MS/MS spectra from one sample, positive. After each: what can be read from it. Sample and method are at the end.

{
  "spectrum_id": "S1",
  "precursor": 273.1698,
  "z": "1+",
  "peaks": [[151.0756, 100], [121.0286, 55, "C7H5O2+"], [123.0807, 52, "C8H11O+"], [167.0338, 30], [81.0700, 24, "C6H9+"], [255.1594, 24, "C14H23O4+ (H2O lost)"], [197.0449, 20], [95.0856, 18, "C7H11+"], [152.0790, 14], [107.0857, 13, "C8H11+"], [69.0703, 13, "C5H9+"], [135.0809, 11, "C9H11O+"], [153.0912, 10, "C9H13O2+"], [214.0710, 10], [239.1645, 10], [169.0862, 9, "C9H13O3+"], [133.0653, 9, "C9H9O+"], [60.0449, 9], [221.1537, 9], [141.0913, 8, "C8H13O2+"], [196.0612, 8], [151.0393, 8], [179.0340, 8], [125.0966, 8, "C8H13O+"], [187.0969, 7, "C9H15O4+ (C5H10O lost)"], [90.9765, 7], [67.0546, 6, "C5H7+"], [133.1017, 6, "C10H13+"]]
}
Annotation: Ion formula probably C14H25O5+. Confidence 0.59. Observed at 3.8 min.

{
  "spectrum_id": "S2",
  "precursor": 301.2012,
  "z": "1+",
  "peaks": [[85.0286, 100, "C4H5O2+"], [201.0552, 63], [301.2011, 61, "C16H29O5+ precursor"], [83.0857, 58, "C6H11+"], [175.0968, 56, "C8H15O4+"], [215.1280, 39, "C11H19O4+ (C5H10O lost)"], [111.0807, 36, "C7H11O+"], [69.0702, 31, "C5H9+"], [157.0862, 31, "C8H13O3+"], [243.1592, 17, "C13H23O4+ (C3H6O lost)"], [139.0759, 13, "C8H11O2+"], [164.9207, 11], [55.0548, 11, "C4H7+"], [197.1177, 10, "C11H17O3+"], [129.0913, 8, "C7H13O2+"], [60.0812, 8], [97.0649, 8, "C6H9O+"], [93.0701, 7, "C7H9+"], [123.0807, 7, "C8H11O+"], [109.0648, 6, "C7H9O+"], [216.1314, 6], [90.9768, 5], [171.0443, 5], [81.0700, 5, "C6H9+"], [179.1067, 5], [112.0840, 5], [84.0810, 5], [119.0861, 4, "C9H11+"]]
}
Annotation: Ion formula probably C16H29O5+. Confidence 0.74. Observed at 3.8 min.

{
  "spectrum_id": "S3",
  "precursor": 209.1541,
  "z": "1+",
  "peaks": [[209.1540, 100, "C13H21O2+ precursor"], [151.0756, 31, "C9H11O2+ (C4H10 lost)"], [133.1015, 27, "C10H13+ (C3H8O2 lost)"], [193.0863, 24], [165.0912, 21, "C10H13O2+ (C3H8 lost)"], [147.1172, 16, "C11H15+ (C2H6O2 lost)"], [165.1279, 13, "C11H17O+ (C2H4O lost)"], [57.0704, 12, "C4H9+"], [91.0543, 12, "C7H7+"], [119.0858, 11, "C9H11+ (C4H10O2 lost)"], [105.0702, 11, "C8H9+"], [81.0701, 11, "C6H9+"], [107.0855, 10, "C8H11+"], [80.9480, 10], [146.0302, 9], [69.0703, 9, "C5H9+"], [123.1171, 9, "C9H15+ (C4H6O2 lost)"], [84.9598, 8], [193.1226, 8, "C12H17O2+ (CH4 lost)"], [153.0912, 8, "C9H13O2+ (C4H8 lost)"], [93.0700, 8, "C7H9+"], [151.1119, 8, "C10H15O+ (C3H6O lost)"], [95.0859, 7, "C7H11+"], [135.0808, 7, "C9H11O+ (C4H10O lost)"], [131.0859, 7, "C10H11+ (C3H10O2 lost)"], [167.1064, 6, "C10H15O2+ (C3H6 lost)"], [149.0962, 6, "C10H13O+ (C3H8O lost)"], [85.0649, 6, "C5H9O+"]]
}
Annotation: C13H21O2+; most likely C13H20O2 as [M+H]+. No structure assigned. Confidence 0.74. Observed at 3.7 min.
Ranked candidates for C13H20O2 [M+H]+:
- CC(=O)C=CC12OC1(C)CCCC2(C)C, p=8%
- hydroxy-beta-ionone, CC(=O)C=CC1=C(C)CC(O)CC1(C)C, p=5%
- none of these, p=87%

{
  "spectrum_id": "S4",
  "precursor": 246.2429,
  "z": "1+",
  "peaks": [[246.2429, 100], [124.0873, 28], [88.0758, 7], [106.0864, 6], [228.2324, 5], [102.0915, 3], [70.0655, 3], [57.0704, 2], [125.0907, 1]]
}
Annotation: The ion is C14H32NO2+. Observed at 3.8 min.

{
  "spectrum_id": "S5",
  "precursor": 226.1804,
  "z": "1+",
  "peaks": [[90.9767, 100], [226.1804, 61, "C13H24NO2+ precursor"], [180.1751, 43, "C12H22N+ (CH2O2 lost)"], [163.1483, 24, "C12H19+ (CH5NO2 lost)"], [83.0857, 17, "C6H11+"], [81.0701, 17, "C6H9+"], [95.0856, 16, "C7H11+"], [107.0857, 15, "C8H11+"], [208.1700, 14, "C13H22NO+ (H2O lost)"], [121.1015, 12, "C9H13+"], [97.1014, 10, "C7H13+"], [209.1540, 8, "C13H21O2+ (NH3 lost)"], [69.0703, 8, "C5H9+"], [198.1859, 8, "C12H24NO+ (CO lost)"], [93.0700, 8, "C7H9+"], [181.1590, 7, "C12H21O+ (CH3NO lost)"], [97.0649, 7, "C6H9O+"], [158.9642, 7], [181.1784, 7], [55.0548, 7, "C4H7+"], [67.0546, 6, "C5H7+"], [109.1014, 6, "C8H13+"], [173.1330, 6, "C13H17+ (2 H2O + NH3 lost)"], [111.0807, 5, "C7H11O+"], [57.0704, 5, "C4H9+"], [123.1169, 4, "C9H15+"], [124.1123, 4, "C8H14N+"]]
}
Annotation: Ion formula probably C13H24NO2+. Confidence 0.88. Observed at 3.8 min.

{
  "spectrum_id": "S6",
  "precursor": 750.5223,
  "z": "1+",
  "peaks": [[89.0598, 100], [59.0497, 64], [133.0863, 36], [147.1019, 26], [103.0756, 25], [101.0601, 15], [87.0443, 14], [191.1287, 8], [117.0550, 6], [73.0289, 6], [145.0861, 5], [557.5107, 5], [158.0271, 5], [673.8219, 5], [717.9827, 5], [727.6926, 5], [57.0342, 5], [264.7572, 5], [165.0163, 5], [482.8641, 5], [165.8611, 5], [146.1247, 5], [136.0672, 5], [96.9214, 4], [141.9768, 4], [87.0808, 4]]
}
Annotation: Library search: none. No formula scored well. Low-mass fragments fit 147.1019 C7H15O3+, 145.0861 C7H13O3+, 133.0863 C6H13O3+, 117.0550 C5H9O3+, 103.0756 C5H11O2+, 101.0601 C5H9O2+, 89.0598 C4H9O2+, 87.0443 C4H7O2+, 73.0289 C3H5O2+, 59.0497 C3H7O+. Often a marker: 133.0863 (polyethylene glycol unit), 89.0598 (polyethylene glycol unit); isomers are possible. Observed at 3.8 min.

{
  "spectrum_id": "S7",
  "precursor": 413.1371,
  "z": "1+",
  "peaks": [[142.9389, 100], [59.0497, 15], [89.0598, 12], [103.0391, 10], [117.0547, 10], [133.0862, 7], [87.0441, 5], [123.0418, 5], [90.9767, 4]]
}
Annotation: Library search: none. No formula scored well. Low-mass fragments fit 133.0862 C6H13O3+, 117.0547 C5H9O3+, 103.0391 C4H7O3+, 89.0598 C4H9O2+, 87.0441 C4H7O2+, 59.0497 C3H7O+. Observed at 3.8 min.

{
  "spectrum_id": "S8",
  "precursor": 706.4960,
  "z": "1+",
  "peaks": [[89.0598, 100, "C4H9O2+"], [59.0496, 75, "C3H7O+"], [147.1020, 39, "C7H15O3+"], [133.0863, 37, "C6H13O3+"], [103.0755, 35, "C5H11O2+"], [101.0599, 19, "C5H9O2+"], [87.0442, 13, "C4H7O2+"], [117.0549, 10, "C5H9O3+"], [191.1282, 9, "C9H19O4+"], [73.0650, 7, "C4H9O+"], [90.0633, 7], [131.1071, 6, "C7H15O2+"], [131.0707, 5, "C6H11O3+"], [485.8278, 5], [233.2148, 5], [176.1174, 4], [272.7994, 4], [126.9699, 4]]
}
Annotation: Ion formula probably C33H72NO14+. Confidence 0.53. Observed at 3.7 min.
Ranked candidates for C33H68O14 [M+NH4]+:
- CCCCCCOCCOCCOCCOCCOCCOCCOCCOCCOCCOCCOCCOCCOCCOC (in silico), p=12%
- none of these, p=88%

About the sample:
Organism: Homo sapiens
Instrument: Q Exactive
Study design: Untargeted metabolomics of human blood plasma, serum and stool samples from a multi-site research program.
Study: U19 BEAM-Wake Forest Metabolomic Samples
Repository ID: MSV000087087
